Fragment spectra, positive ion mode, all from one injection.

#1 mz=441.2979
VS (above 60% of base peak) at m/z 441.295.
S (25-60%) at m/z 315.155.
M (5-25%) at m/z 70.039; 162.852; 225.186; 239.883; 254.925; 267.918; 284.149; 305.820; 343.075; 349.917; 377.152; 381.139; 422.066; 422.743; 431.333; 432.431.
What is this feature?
Composition C26H42NaO4+; not identified further. This ion alone may not settle the call. Elutes at 3.8 min.

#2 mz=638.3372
VS (above 60% of base peak) at m/z 509.183 [C25H35O7P2+].
S (25-60%) at m/z 565.250 [C29H43O7P2+]; 621.311 [C33H51O7P2+].
M (5-25%) at m/z 71.082; 128.062; 159.077; 215.139; 223.046; 271.200; 279.112; 335.180 [C26H23+]; 453.118 [C21H27O7P2+].
W (below 5%) at m/z 199.078; 235.085; 241.242; 453.184; 510.177; 526.212; 621.532.
What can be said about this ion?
Best ion formula, uncertain: C33H54NO7P2+. Elutes at 3.9 min.
Candidates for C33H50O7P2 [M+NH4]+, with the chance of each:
CC(C)(C)c1ccc(OP2OCC3(CO2)COP(=O)(Oc2ccc(C(C)(C)C)cc2C(C)(C)C)OC3)c(C(C)(C)C)c1 39%
something else 61%

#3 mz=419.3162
VS (above 60% of base peak) at m/z 149.023 [C8H5O3+].
M (5-25%) at m/z 57.069 [C4H9+]; 71.085 [C5H11+]; 85.100 [C6H13+].
W (below 5%) at m/z 56.944; 185.774; 195.000; 208.150; 220.925; 229.743; 271.701; 321.941; 322.259; 359.187; 361.007; 367.663; 387.677.
What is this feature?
Ion C26H43O4+, likely [M+H]+ of C26H42O4; structure open. Class: Benzene and substituted derivatives. A better scan would help confirm this. Elutes at 4.0 min.
Candidates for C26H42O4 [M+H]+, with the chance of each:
Bis(3,5,5-trimethylhexyl) phthalate, CC(CCOC(=O)c1ccccc1C(=O)OCCC(C)CC(C)(C)C)CC(C)(C)C 14%
Diisononyl phthalate, CC(C)CCCCCCOC(=O)c1ccccc1C(=O)OCCCCCCC(C)C 4%
something else 82%

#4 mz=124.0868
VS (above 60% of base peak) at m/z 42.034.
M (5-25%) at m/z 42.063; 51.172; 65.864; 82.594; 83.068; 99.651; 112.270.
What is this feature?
Ion C6H10N3+, likely [M+H]+ of C6H9N3; structure open. Some main peaks are unassigned, so the spectrum may be mixed. Elutes at 4.1 min.

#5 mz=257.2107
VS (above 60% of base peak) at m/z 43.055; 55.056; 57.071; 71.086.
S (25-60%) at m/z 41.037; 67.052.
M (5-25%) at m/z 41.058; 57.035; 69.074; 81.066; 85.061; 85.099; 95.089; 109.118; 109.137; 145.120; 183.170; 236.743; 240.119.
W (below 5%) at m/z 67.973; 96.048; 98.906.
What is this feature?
Composition C15H29O3+; not identified further. A better scan would help confirm this. Elutes at 4.3 min.

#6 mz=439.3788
VS (above 60% of base peak) at m/z 43.054 [C3H7+]; 57.070 [C4H9+]; 71.086 [C5H11+]; 95.087; 109.103; 183.172 [C12H23O+].
S (25-60%) at m/z 69.067; 83.082; 85.100 [C6H13+].
M (5-25%) at m/z 41.039 [C3H5+]; 67.059; 81.069 [C6H9+]; 89.063; 97.104; 121.003; 123.115 [C9H15+]; 281.214.
W (below 5%) at m/z 99.114; 157.948; 183.222; 246.782; 379.978.
What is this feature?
Best ion formula, uncertain: C27H51O4+. A better scan would help confirm this. Elutes at 4.3 min.

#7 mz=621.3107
VS (above 60% of base peak) at m/z 509.184 [C25H35O7P2+]; 621.307 [precursor].
S (25-60%) at m/z 223.049; 279.113; 453.115.
M (5-25%) at m/z 57.069 [C4H9+]; 83.048 [C5H7O+]; 147.019 [C5H8O3P+]; 147.114; 159.117 [C12H15+]; 163.004; 213.169; 215.138; 221.061; 227.186; 243.169; 295.111 [C22H15O+]; 305.161 [C11H31O5P2+]; 335.183; 397.052; 433.158; 565.239.
What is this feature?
Ion C33H51O7P2+, likely [M+H]+ of C33H50O7P2; structure open. Class: Benzene and substituted derivatives. Elutes at 4.4 min.
Candidates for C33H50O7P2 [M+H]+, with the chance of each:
CC(C)(C)c1ccc(OP2OCC3(CO2)COP(=O)(Oc2ccc(C(C)(C)C)cc2C(C)(C)C)OC3)c(C(C)(C)C)c1 30%
CC(C)(C)c1ccc(OP2(=O)OCC3(CO2)COP(=O)(c2ccc(C(C)(C)C)cc2C(C)(C)C)OC3)c(C(C)(C)C)c1 (in silico) 4%
something else 66%

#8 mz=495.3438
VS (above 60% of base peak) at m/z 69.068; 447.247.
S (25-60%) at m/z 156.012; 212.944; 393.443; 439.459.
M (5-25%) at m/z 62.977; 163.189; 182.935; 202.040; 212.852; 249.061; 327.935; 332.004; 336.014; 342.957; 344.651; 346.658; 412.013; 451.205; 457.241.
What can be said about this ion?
Composition C27H52KO5+; not identified further. This ion alone may not settle the call. Some main peaks are unassigned, so the spectrum may be mixed. Elutes at 4.4 min.

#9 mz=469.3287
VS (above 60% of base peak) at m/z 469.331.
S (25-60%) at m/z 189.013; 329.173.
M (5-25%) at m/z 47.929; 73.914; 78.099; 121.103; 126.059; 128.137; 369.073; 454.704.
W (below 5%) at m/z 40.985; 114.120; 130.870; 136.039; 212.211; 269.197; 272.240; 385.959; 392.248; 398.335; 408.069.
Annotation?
Best ion formula, uncertain: C28H46NaO4+. Elutes at 4.5 min.

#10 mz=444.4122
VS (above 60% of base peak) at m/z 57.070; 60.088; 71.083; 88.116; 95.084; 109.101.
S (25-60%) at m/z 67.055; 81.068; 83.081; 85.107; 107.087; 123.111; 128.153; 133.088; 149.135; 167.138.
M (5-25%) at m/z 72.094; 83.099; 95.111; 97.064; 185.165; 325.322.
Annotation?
By mass alone: 109.101 C8H13+, 67.055 C5H7+, 57.070 C4H9+. Elutes at 4.5 min.

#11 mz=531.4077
VS (above 60% of base peak) at m/z 105.001 [C3H5O2S+].
S (25-60%) at m/z 57.070 [C4H9+]; 71.085 [C5H11+].
M (5-25%) at m/z 73.030; 77.002; 85.102 [C6H13+]; 97.100 [C7H13+]; 345.204.
W (below 5%) at m/z 43.054 [C3H7+]; 83.082.
Identity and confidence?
Likely CCCCCCCCCCCCOC(=O)CCSCCC(=O)OCCCCCCC(O)CCCCC or a close isomer (C30H58O5S, [M+H]+). Class: Carboxylic acids and derivatives. Elutes at 4.6 min.
Candidates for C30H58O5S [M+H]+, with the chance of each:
Didodecyl 3,3'-sulphinylbispropionate, CCCCCCCCCCCCOC(=O)CC[S+]([O-])CCC(=O)OCCCCCCCCCCCC 30%
CCCCCCCCCCCCOC(=O)CCSCCC(=O)OCCCCCCC(O)CCCCC 5%
CCCCCCCCCCCCOC(=O)CCSCC(O)C(=O)OCCCCCCCCCCCC 4%
CC(C)CCCCCCCCCOC(=O)CC[S+]([O-])CCC(=O)OCCCCCCCCCC(C)C (in silico) 3%
CCCCCCCCCCCCOC(=O)CCSCCC(=O)OCCCCCCCCCCCCO (in silico) 3%
something else 55%

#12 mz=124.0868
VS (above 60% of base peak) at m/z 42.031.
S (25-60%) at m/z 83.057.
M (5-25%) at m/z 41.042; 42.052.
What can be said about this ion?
Best ion formula, uncertain: C6H10N3+. Some main peaks are unassigned, so the spectrum may be mixed. Elutes at 4.7 min.

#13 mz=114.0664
VS (above 60% of base peak) at m/z 44.050 [C2H6N+].
S (25-60%) at m/z 43.031.
M (5-25%) at m/z 56.050 [C3H6N+]; 114.066 [precursor].
W (below 5%) at m/z 43.068.
Which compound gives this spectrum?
Tentatively Creatinine, CN1CC(=O)NC1=N or a related isomer (C4H7N3O, [M+H]+). Elutes at 4.7 min.
Candidates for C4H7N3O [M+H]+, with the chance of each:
Creatinine, CN1CC(=O)NC1=N 27%
Cc1[nH]c(N)nc1O (in silico) 8%
something else 65%

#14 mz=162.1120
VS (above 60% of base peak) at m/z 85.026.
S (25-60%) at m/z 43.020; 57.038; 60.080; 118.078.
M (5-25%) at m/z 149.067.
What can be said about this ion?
Composition C7H16NO3+; not identified further. Some main peaks are unassigned, so the spectrum may be mixed. Elutes at 4.8 min.

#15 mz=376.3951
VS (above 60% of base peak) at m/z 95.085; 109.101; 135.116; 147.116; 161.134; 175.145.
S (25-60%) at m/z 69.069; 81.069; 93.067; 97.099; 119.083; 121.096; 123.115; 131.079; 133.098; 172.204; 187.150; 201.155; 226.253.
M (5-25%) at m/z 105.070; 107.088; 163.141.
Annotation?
By mass alone: 172.204 C11H26N+, 147.116 C11H15+, 135.116 C10H15+, 109.101 C8H13+, 105.070 C8H9+, 95.085 C7H11+, 69.069 C5H9+. Elutes at 4.9 min.

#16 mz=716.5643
VS (above 60% of base peak) at m/z 518.493 [C34H64NO2+]; 536.505 [C34H66NO3+].
S (25-60%) at m/z 264.266 [C18H34N+]; 506.497; 698.567.
M (5-25%) at m/z 60.042; 81.030; 181.152; 184.068; 247.231; 282.279 [C18H36NO+]; 397.313; 402.785; 444.337; 445.344; 518.624; 518.701; 520.510 [C34H66NO2+]; 536.618; 537.524 [C35H69O3+]; 652.680; 698.648.
Which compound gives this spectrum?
Probably HexCer 34:1;O3, C40H77NO9, as [M+H]+. Elutes at 4.9 min.

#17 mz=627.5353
VS (above 60% of base peak) at m/z 341.304 [C21H41O3+].
S (25-60%) at m/z 627.527 [precursor].
M (5-25%) at m/z 67.048; 69.075; 71.092; 79.049; 81.069 [C6H9+]; 83.081; 85.064 [C5H9O+]; 95.083; 97.058; 117.064; 119.082; 123.112; 175.111 [C12H15O+]; 175.139; 187.146 [C14H19+]; 203.182; 207.133; 328.730; 339.271; 341.377 [C23H49O+].
What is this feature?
Best ion formula, uncertain: C41H71O4+. Elutes at 5.0 min.

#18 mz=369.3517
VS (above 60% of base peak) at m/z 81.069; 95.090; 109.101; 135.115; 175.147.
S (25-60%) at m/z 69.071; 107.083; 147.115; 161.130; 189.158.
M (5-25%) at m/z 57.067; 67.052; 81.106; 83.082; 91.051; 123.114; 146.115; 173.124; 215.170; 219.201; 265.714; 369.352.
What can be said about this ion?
Composition C27H45+; not identified further. A better scan would help confirm this. Some main peaks are unassigned, so the spectrum may be mixed. Elutes at 5.0 min.

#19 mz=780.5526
VS (above 60% of base peak) at m/z 780.549 [precursor].
S (25-60%) at m/z 597.484; 721.474 [C39H71NaO8P+].
M (5-25%) at m/z 575.489; 722.491.
W (below 5%) at m/z 86.096 [C5H12N+]; 89.053; 119.088; 146.985 [C4H4O4P+]; 170.964; 239.237 [C16H31O+]; 290.928; 290.949; 320.766; 337.170; 413.911; 478.088; 575.549; 597.572; 598.603; 721.693; 768.187.
What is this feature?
Ion C42H80NNaO8P+, likely [M+Na]+ of C42H80NO8P; structure open. Class: Glycerophospholipids. Elutes at 5.2 min.

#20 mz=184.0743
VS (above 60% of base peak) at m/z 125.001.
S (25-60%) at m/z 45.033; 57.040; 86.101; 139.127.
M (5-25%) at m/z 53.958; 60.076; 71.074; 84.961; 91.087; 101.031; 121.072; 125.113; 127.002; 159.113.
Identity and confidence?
Composition C5H15NO4P+; not identified further. A better scan would help confirm this. Elutes at 5.2 min.

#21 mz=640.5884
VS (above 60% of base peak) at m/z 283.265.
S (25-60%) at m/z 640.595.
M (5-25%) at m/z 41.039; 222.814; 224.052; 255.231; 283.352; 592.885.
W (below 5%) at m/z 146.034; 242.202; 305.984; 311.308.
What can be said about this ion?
Composition C39H78NO5+; not identified further. A better scan would help confirm this. Elutes at 5.2 min.

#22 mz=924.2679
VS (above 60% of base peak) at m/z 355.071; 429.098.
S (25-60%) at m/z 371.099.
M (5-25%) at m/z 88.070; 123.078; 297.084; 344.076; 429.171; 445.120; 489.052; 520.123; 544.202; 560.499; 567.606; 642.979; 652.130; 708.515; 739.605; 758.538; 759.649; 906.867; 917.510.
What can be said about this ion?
Reads as siloxane background ion. A better scan would help confirm this. Elutes at 5.2 min.

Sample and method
Study design: Urine metabolomics of patients with minimal change disease and focal segmental glomerulosclerosis compared with healthy controls, to understand glomerular disease pathophysiology. These runs are pooled urine samples per group acquired for MS/MS in positive mode.
Preparation in this study: Urine frozen at -80 C; analysed by Q-TOF LC-MS/MS in positive mode; pooled group samples injected at two volumes.
Sample metadata: method: Q-TOF LC-MS/MS positive mode; run type: pooled QC
Data set: Metabolomics Workbench ST000329 - GNPS - Minimal change disease and focal segmental sclerosis in urine
Keywords: Metabolomics Workbench, ST000329, Metabolomics
